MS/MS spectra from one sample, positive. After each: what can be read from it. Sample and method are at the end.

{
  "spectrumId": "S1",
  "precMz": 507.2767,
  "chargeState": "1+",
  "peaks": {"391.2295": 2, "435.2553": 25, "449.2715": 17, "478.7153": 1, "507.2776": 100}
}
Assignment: Ranked ion formulas (unconfirmed): C22H44NaO11+, score 0.29; C28H43O6S+, score 0.15. Retention 9.1 min.

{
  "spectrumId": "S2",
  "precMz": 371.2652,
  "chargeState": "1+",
  "peaks": {"89.0594": 5, "100.1118": [5, "C6H14N+"], "128.0704": [11, "C6H10NO2+"], "182.1537": [9, "C11H20NO+"], "209.1646": [7, "C12H21N2O+"], "210.1486": [100, "C12H20NO2+"], "227.1751": [19, "C12H23N2O2+"], "228.1592": [6, "C12H22NO3+"], "244.2017": [15, "C12H26N3O2+"], "337.2119": 10, "354.2383": [6, "C18H32N3O4+ (NH3 lost)"]}
}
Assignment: [M+H]+ of C18H34N4O4, probably N'-[6-[(6-amino-6-oxohexanoyl)amino]hexyl]hexanediamide, NC(=O)CCCCC(=O)NCCCCCCNC(=O)CCCCC(N)=O. Estimated probability 0.76. Retention 4.7 min.
Candidates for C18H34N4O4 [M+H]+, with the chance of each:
  76% N'-[6-[(6-amino-6-oxohexanoyl)amino]hexyl]hexanediamide, NC(=O)CCCCC(=O)NCCCCCCNC(=O)CCCCC(N)=O
  24% not listed

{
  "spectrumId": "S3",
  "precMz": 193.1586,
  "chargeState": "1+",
  "peaks": {"81.0698": [2, "C6H9+"], "95.0851": [2, "C7H11+ (C6H10O lost)"], "105.0696": [2, "C8H9+ (C5H12O lost)"], "107.0853": [7, "C8H11+ (C5H10O lost)"], "109.0644": [2, "C7H9O+ (C6H12 lost)"], "109.1011": [2, "C8H13+ (C5H8O lost)"], "119.0854": [5, "C9H11+ (C4H10O lost)"], "121.0284": 2, "121.1011": [5, "C9H13+ (C4H8O lost)"], "123.0804": [16, "C8H11O+ (C5H10 lost)"], "127.0752": 2, "133.1011": [8, "C10H13+ (C3H8O lost)"], "135.1168": [20, "C10H15+ (C3H6O lost)"], "137.0961": [22, "C9H13O+ (C4H8 lost)"], "147.1165": [2, "C11H15+ (C2H6O lost)"], "149.0234": 41, "151.1117": [5, "C10H15O+ (C3H6 lost)"], "175.1482": [39, "C13H19+ (H2O lost)"], "193.1586": [100, "C13H21O+ precursor"]}
}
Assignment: C13H21O+; most likely C13H20O as [M+H]+. No structure assigned. Estimated probability 0.80. Retention 10.4 min.
Candidates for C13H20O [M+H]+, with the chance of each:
  26% beta-ionone, CC(=O)C=CC1=C(C)CCCC1(C)C
  74% not listed

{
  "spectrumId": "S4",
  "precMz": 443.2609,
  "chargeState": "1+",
  "peaks": {"273.1668": [4, "C12H26NaO5+"], "287.1462": [6, "C12H24NaO6+"], "345.1878": [11, "C15H30NaO7+ (C6H10O lost)"], "371.2399": [100, "C18H36NaO6+ (C3H4O2 lost)"], "443.2605": [51, "C21H40NaO8+ precursor"]}
}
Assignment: Tentative composition C21H40NaO8+. Estimated probability 0.52. Retention 15.1 min.

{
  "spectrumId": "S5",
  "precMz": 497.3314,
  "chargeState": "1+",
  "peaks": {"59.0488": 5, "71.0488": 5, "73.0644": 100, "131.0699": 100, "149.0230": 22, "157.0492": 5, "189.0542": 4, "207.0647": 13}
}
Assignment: By mass alone: 131.0699 C6H11O3+, 73.0644 C4H9O+, 59.0488 C3H7O+. Ranked ion formulas (unconfirmed): C24H49O10+, score 0.47. Retention 14.4 min.

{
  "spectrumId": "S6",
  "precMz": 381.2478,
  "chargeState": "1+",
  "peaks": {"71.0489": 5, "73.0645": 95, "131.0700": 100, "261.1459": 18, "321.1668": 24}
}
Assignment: Ranked ion formulas (unconfirmed): C18H37O8+, score 0.60. Top candidate: [M+H]+ of C18H36O8. If C18H37O8+: fragment formulas: 131.0700 C6H11O3+, 73.0645 C4H9O+, 71.0489 C4H7O+. Retention 11.3 min.

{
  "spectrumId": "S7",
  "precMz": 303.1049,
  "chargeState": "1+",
  "peaks": {"245.0989": [16, "C9H18NaO6+ (C2H2O2 lost)"], "303.1047": [100, "C11H20NaO8+ precursor"]}
}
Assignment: Tentative composition C11H20NaO8+. Estimated probability 0.64. Retention 4.6 min.

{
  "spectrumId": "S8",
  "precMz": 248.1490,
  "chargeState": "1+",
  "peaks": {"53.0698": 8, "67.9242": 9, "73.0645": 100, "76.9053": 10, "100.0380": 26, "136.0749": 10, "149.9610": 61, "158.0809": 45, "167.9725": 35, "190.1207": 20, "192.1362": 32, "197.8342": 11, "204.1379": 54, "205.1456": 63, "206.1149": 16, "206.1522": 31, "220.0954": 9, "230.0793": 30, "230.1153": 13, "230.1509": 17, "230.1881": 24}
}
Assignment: Tentative composition C11H22NO5+. This ion alone may not settle the call. Retention 6.4 min.

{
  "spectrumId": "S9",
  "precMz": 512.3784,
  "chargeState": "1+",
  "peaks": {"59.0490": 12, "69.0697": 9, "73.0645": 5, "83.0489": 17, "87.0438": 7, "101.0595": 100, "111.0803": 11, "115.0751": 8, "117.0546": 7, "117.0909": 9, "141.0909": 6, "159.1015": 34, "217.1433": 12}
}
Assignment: Ranked ion formulas (unconfirmed): C25H54NO9+, score 0.68. Top candidate: [M+NH4]+ of C25H50O9. If C25H54NO9+: fragments: 217.1433 C11H21O4+, 159.1015 C8H15O3+, 141.0909 C8H13O2+, 117.0909 C6H13O2+, 117.0546 C5H9O3+, 115.0751 C6H11O2+, 111.0803 C7H11O+, 101.0595 C5H9O2+, 87.0438 C4H7O2+, 83.0489 C5H7O+, 73.0645 C4H9O+, 69.0697 C5H9+, 59.0490 C3H7O+. Retention 15.5 min.

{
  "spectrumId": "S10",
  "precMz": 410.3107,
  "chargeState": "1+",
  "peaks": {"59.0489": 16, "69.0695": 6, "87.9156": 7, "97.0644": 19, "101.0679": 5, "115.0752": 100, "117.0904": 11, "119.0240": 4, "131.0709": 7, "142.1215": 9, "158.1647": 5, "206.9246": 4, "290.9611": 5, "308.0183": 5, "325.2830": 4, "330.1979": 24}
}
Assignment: Ranked ion formulas (unconfirmed): C20H44NO7+, score 0.67. If C20H44NO7+: peaks explained: 131.0709 C6H11O3+, 117.0904 C6H13O2+, 115.0752 C6H11O2+, 97.0644 C6H9O+, 69.0695 C5H9+, 59.0489 C3H7O+. Retention 10.4 min.

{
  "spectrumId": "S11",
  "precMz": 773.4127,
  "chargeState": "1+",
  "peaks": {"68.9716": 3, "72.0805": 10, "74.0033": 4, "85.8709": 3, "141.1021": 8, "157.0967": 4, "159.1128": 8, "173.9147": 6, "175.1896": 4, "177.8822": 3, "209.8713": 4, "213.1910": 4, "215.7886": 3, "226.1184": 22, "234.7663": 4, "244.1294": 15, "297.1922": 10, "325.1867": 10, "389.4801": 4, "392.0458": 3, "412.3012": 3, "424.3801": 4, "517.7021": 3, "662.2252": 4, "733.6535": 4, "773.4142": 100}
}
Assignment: Tentative composition C33H66NaO18+. This ion alone may not settle the call. Retention 9.2 min.

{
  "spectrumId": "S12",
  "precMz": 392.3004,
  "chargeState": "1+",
  "peaks": {"59.0489": [6, "C3H7O+"], "67.0540": [22, "C5H7+"], "82.0649": [5, "C5H8N+"], "84.0805": [100, "C5H10N+"], "100.0754": [33, "C5H10NO+"], "124.1119": [10, "C8H14N+"], "142.1225": [25, "C8H16NO+"], "158.1172": [5, "C8H16NO2+"], "182.1532": [4, "C11H20NO+"], "200.1644": [34, "C11H22NO2+"], "258.2063": [39, "C14H28NO3+"], "316.2482": [12, "C17H34NO4+ (C3H8O2 lost)"], "392.3005": [94, "C20H42NO6+ precursor"]}
}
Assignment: Tentative composition C20H42NO6+. Estimated probability 0.68. Retention 7.6 min.

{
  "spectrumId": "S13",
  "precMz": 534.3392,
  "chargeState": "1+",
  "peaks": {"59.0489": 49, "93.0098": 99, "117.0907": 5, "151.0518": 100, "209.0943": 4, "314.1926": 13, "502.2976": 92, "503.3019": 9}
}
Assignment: By mass alone: 117.0907 C6H13O2+, 59.0489 C3H7O+. Retention 14.5 min.

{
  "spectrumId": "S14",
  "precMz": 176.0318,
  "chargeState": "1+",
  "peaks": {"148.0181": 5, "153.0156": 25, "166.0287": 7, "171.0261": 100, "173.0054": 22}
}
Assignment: Tentative composition C7H7NNaO3+. This ion alone may not settle the call. Some main peaks are unassigned, so the spectrum may be mixed. Retention 1.2 min.

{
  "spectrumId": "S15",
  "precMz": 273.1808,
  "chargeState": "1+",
  "peaks": {"96.0804": [6, "C6H10N+"], "111.0437": [4, "C6H7O2+"], "114.0910": [100, "C6H12NO+"], "115.0750": [6, "C6H11O2+"], "129.0543": [11, "C6H9O3+"], "131.1176": [7, "C6H15N2O+"], "206.1173": [6, "C12H16NO2+ (CH9NO2 lost)"], "224.1278": [10, "C12H18NO3+ (CH7NO lost)"], "241.1543": [6, "C12H21N2O3+ (CH4O lost)"]}
}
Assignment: C13H25N2O4+; most likely C13H24N2O4 as [M+H]+. No structure assigned. Likely class: Fatty Acyls. Estimated probability 0.99. Retention 5.4 min.
Candidates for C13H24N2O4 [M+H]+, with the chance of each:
  7% NC(=O)CCCCCNC(=O)CCCCCC(=O)O (in silico)
  5% COC(=O)CCCCC(=O)NCCCCCC(N)=O (in silico)
  88% not listed

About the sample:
Source given for the study: environmental samples
Acquired on: Q Exactive
Preparation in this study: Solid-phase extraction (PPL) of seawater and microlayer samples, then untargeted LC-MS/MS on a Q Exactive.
Extract: solid-phase extraction (PPL)
Material: filter
Setting: seaspray mesocosm
Data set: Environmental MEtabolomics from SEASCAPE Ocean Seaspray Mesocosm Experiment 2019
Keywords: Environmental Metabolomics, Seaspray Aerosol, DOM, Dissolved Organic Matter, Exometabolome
